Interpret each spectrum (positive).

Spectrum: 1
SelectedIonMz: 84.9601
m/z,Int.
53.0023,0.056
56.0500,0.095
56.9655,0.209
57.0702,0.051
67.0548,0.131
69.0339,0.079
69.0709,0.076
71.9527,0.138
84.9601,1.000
Neutral losses: CO to 56.9655. No confident formula. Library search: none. The spectrum may be mixed. Elutes at 19 s. Collision energy 40.

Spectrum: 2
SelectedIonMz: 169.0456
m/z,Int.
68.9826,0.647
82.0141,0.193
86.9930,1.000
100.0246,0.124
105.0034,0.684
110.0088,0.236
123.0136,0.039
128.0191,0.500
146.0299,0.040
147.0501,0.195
Probably not a sample metabolite as such: magnesium adduct ion, MgC5H9N2O3+. Elutes at 24 s. Collision energy 40.

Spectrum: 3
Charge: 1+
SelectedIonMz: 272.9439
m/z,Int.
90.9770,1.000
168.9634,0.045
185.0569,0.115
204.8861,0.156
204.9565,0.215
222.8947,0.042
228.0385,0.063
Reads as inorganic or metal-containing ion. Elutes at 25 s. Collision energy 40.

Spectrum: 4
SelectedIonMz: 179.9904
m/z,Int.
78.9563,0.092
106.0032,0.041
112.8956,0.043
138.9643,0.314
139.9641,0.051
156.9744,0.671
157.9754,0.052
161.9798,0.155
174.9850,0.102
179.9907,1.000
Reads as inorganic or metal-containing ion. Elutes at 26 s. Collision energy 40.

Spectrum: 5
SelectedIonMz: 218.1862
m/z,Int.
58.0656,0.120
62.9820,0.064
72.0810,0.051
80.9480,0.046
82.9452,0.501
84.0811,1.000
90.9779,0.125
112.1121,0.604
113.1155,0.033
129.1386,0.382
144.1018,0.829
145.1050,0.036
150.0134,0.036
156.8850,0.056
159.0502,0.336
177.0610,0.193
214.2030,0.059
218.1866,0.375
C10H24N3O2+; most likely C10H23N3O2 as [M+H]+. No structure assigned. Elutes at 26 s. Collision energy 40.
Candidates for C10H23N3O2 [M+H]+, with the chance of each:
0.38 Spermic acid 1, NCCCNCCCCNCCC(=O)O
0.05 3-hydroxypropionyl spermidine, NCCCNCCCCNC(=O)CCO
0.57 other

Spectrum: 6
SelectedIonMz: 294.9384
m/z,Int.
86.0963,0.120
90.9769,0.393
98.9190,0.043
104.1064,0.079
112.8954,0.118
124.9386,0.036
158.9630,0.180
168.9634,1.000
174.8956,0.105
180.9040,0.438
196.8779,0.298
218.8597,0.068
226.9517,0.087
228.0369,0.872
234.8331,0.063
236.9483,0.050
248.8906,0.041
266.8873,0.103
Reads as inorganic or metal-containing ion. The spectrum may be mixed. Elutes at 26 s. Collision energy 40.

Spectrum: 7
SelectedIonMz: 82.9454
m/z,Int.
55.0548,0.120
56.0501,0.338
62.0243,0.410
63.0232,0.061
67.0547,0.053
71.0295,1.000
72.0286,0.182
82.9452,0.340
No confident formula. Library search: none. The spectrum may be mixed. Elutes at 27 s. Collision energy 40.

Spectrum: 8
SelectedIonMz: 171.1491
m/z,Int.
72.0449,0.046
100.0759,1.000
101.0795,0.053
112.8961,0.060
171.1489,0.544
C9H19N2O+; most likely C9H18N2O as [M+H]+. No structure assigned. The spectrum may be mixed. Elutes at 27 s. Collision energy 40.
Candidates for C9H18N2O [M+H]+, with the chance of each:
0.11 N-(3-pyrrolidin-1-ylpropyl)acetamide, CC(=O)NCCCN1CCCC1 (in silico)
0.89 other

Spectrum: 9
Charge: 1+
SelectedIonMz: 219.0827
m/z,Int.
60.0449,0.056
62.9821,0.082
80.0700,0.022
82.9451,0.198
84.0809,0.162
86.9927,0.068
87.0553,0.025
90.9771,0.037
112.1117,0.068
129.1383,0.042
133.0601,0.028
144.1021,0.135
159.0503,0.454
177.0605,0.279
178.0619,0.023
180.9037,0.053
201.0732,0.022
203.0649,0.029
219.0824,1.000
No confident formula. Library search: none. The spectrum may be mixed. Elutes at 27 s. Collision energy 40.

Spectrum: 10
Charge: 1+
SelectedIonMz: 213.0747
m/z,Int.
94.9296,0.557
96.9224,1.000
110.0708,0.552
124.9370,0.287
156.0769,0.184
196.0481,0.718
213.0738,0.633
Neutral losses: NH3 to 196.0481. Composition C6H14KN4O2+; not identified further. Another ion of the same compound would help confirm this. Elutes at 27 s. Collision energy 40.

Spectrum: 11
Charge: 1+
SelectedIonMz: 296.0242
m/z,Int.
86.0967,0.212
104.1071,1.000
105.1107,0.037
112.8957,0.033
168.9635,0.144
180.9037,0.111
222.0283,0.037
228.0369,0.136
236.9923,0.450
By mass alone: 86.0967 C5H12N+. No confident formula. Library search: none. The spectrum may be mixed. Elutes at 27 s. Collision energy 40.

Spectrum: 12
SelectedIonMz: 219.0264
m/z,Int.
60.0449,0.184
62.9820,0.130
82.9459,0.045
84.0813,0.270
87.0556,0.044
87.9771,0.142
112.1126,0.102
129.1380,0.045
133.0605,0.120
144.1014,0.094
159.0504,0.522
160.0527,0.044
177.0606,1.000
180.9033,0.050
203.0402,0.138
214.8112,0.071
By mass alone: 60.0449 C2H6NO+. No confident formula. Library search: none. Elutes at 28 s. Collision energy 40.

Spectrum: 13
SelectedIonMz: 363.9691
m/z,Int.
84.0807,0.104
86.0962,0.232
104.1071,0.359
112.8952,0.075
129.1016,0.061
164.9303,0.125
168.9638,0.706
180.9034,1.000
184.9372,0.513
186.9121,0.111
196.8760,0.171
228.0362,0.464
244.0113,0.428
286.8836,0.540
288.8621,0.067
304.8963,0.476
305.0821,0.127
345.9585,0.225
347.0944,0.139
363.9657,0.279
Reads as inorganic or metal-containing ion. Elutes at 29 s. Collision energy 40.

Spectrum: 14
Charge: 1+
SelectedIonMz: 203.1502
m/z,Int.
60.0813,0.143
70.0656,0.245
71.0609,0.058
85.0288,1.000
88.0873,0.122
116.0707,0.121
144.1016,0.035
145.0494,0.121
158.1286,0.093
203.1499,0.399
C8H19N4O2+; most likely C8H18N4O2 as [M+H]+. No structure assigned. Elutes at 31 s. Collision energy 40.
Candidates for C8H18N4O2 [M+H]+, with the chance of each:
0.21 Symmetric dimethylarginine, CN=C(NC)NCCCC(N)C(=O)O
0.79 other

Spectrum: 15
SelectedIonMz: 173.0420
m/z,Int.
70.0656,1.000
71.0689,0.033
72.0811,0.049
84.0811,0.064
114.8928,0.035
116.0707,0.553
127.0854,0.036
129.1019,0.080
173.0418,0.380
No confident formula. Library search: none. Elutes at 31 s. Collision energy 40.

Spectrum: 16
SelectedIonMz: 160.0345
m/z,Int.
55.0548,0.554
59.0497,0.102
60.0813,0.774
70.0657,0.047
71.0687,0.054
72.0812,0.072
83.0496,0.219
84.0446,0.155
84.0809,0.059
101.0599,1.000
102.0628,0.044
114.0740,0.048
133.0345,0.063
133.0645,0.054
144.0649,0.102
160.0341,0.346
No confident formula. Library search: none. The spectrum may be mixed. Elutes at 31 s. Collision energy 40.

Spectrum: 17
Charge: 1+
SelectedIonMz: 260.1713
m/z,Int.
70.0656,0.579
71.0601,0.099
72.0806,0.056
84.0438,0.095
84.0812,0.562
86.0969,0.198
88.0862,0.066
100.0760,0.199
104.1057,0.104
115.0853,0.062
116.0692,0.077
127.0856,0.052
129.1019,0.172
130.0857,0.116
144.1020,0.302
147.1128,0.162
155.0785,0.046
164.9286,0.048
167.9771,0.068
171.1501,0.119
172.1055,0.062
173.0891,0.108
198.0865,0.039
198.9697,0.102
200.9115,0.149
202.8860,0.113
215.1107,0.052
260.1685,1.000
By mass alone: 147.1128 C6H15N2O2+, 129.1019 C6H13N2O+, 71.0601 C3H7N2+. Ranked ion formulas (unconfirmed): C10H22N5O3+ 0.16. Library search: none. The spectrum may be mixed. Elutes at 31 s. Collision energy 40.

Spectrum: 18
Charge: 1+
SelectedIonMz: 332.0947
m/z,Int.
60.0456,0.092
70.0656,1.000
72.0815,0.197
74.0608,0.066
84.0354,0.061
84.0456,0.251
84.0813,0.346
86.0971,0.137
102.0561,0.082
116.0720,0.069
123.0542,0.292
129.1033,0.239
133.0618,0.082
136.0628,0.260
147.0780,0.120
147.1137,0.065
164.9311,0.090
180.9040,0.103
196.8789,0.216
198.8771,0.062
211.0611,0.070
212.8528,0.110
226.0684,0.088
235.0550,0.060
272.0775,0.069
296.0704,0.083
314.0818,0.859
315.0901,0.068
By mass alone: 84.0813 C5H10N+, 70.0656 C4H8N+. No confident formula. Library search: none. Elutes at 31 s. Collision energy 40.

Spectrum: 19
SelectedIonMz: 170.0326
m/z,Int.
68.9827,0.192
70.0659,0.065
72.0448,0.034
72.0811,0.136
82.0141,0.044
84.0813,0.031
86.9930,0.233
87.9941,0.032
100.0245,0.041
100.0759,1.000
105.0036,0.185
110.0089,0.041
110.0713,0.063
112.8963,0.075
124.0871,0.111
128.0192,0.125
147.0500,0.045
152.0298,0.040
Best ion formula, uncertain: C4H9KN3O2+. Another ion of the same compound would help confirm this. Some main peaks are unassigned, so the spectrum may be mixed. The spectrum may be mixed. Elutes at 31 s. Collision energy 40.

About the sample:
Source: Homo sapiens
Instrument: Thermo Orbitrap Exploris 120
Method: positive ion mode, C18
Material: whole blood
Sample: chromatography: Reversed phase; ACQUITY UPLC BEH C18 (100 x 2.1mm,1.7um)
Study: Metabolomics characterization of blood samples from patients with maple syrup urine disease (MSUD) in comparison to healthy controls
